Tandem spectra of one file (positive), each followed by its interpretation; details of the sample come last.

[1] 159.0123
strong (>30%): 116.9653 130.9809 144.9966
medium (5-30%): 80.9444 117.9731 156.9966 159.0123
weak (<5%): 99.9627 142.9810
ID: Reads as inorganic or metal-containing ion. Retention time: 18.4 min.

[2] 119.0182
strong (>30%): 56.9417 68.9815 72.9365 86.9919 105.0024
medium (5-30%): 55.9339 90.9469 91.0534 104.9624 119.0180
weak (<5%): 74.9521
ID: Likely magnesium adduct ion: MgC2H7O4+. Retention time: 18.4 min.

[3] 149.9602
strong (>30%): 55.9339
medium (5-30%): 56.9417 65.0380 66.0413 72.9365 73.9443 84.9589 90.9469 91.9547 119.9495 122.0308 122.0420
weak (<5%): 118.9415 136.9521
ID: Likely iron adduct ion: FeC2H6O4+. Retention time: 18.4 min.

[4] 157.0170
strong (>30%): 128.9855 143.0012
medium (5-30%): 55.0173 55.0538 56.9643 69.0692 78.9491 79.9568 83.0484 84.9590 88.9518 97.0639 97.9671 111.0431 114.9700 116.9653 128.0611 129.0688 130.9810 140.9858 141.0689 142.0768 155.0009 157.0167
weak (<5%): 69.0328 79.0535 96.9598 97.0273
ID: Neutral losses: C2H4 to 128.9855, C3H6 to 114.9700. By mass alone: 55.0173 C3H3O+. No confident formula. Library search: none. Retention time: 18.4 min.

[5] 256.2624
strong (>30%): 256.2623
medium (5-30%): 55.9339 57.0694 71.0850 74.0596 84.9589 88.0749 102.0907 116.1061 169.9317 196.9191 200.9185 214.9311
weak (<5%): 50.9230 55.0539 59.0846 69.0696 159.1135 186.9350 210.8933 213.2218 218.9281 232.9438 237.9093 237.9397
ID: Ion formula C16H34NO+; adduct and structure open. A better scan would help confirm this. Retention time: 18.4 min.

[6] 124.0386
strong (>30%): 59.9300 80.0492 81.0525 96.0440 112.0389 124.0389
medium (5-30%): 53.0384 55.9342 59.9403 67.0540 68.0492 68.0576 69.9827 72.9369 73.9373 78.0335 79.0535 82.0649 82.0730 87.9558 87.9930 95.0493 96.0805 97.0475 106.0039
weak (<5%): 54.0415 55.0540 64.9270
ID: Ion C6H6NO2+, likely [M+H]+ of C6H5NO2; structure open. Retention time: 18.4 min.
Fragment ions: 53.0384 C4H5+ (loss of C2HNO2); 68.0492 C4H6N+ (loss of C2O2); 78.0335 C5H4N+ (loss of CH2O2); 80.0492 C5H6N+ (loss of CO2); 96.0440 C5H6NO+ (loss of CO); 124.0389 precursor

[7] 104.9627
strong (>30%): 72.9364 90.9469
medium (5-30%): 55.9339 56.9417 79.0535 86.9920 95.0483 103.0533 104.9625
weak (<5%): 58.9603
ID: Reads as inorganic or metal-containing ion. Retention time: 18.4 min.

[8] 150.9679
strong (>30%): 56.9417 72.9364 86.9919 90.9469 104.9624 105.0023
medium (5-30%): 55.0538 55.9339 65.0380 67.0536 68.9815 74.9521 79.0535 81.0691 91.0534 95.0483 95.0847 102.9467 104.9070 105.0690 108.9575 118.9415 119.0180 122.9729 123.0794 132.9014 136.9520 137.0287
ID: Likely iron adduct ion: FeC2H7O4+. Retention time: 18.4 min.

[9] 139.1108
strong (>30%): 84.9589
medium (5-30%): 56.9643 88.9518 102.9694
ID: Best ion formula, uncertain: C9H15O+. The call may need more than this one scan. Much of the strong signal is not assigned to this ion. Retention time: 18.4 min.

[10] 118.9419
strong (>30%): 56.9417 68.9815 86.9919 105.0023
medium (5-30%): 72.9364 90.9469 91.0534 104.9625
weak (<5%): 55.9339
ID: Reads as inorganic or metal-containing ion. Retention time: 18.4 min.

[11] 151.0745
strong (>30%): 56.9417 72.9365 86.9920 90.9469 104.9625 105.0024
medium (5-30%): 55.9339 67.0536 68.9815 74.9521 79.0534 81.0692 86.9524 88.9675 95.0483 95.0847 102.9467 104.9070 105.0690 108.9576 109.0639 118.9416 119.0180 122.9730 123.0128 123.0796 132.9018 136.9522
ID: Best ion formula, uncertain: C9H11O2+. The call may need more than this one scan. Much of the strong signal is not assigned to this ion. Retention time: 18.4 min.

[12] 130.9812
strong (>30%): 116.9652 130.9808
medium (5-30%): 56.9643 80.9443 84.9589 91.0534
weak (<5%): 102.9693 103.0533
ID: No confident formula. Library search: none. Retention time: 18.4 min.

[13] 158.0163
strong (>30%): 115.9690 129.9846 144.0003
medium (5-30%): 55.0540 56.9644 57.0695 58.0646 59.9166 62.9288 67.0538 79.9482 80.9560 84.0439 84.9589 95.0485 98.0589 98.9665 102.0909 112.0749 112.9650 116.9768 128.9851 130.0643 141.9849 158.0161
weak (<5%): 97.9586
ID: Neutral losses: C2H4 to 129.9846, C3H6 to 115.9690. No confident formula. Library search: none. Retention time: 18.4 min.

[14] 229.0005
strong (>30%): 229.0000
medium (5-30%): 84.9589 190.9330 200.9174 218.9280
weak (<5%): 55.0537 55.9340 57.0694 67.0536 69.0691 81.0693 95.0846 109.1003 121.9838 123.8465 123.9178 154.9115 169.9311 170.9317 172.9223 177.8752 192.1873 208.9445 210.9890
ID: Reads as inorganic or metal-containing ion. Retention time: 18.4 min.

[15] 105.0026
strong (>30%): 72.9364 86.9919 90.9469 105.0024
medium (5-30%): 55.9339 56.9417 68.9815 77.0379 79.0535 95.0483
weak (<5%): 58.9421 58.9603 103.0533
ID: Neutral losses: H2O to 86.9919, 2 H2O to 68.9815. No confident formula. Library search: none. Retention time: 18.4 min.

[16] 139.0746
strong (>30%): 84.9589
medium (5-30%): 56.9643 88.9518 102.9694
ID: Best ion formula, uncertain: C8H11O2+. Much of the strong signal is not assigned to this ion. Retention time: 18.4 min.

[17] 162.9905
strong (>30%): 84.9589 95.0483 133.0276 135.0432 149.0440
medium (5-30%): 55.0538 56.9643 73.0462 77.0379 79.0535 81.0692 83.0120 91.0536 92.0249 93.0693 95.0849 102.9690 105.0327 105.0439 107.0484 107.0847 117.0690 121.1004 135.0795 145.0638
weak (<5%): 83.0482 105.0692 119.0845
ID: Likely calcium adduct ion: CaC3H7O5+. Retention time: 18.4 min.

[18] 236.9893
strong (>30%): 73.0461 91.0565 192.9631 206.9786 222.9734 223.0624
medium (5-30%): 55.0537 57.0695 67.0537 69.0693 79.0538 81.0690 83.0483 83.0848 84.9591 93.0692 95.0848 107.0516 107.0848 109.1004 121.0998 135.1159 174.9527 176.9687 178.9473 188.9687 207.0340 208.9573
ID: Neutral losses: C2H4 to 208.9573, CH2O to 206.9786. No confident formula. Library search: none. Retention time: 18.4 min.

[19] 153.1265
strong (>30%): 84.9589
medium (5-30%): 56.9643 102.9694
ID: Ion C10H17O+, likely [M+H]+ of C10H16O; structure open. Much of the strong signal is not assigned to this ion. Retention time: 18.4 min.

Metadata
Acquired on: Orbitrap Fusion Lumos
Method: C18 HSS T3, positive mode
Run type: blank
Project: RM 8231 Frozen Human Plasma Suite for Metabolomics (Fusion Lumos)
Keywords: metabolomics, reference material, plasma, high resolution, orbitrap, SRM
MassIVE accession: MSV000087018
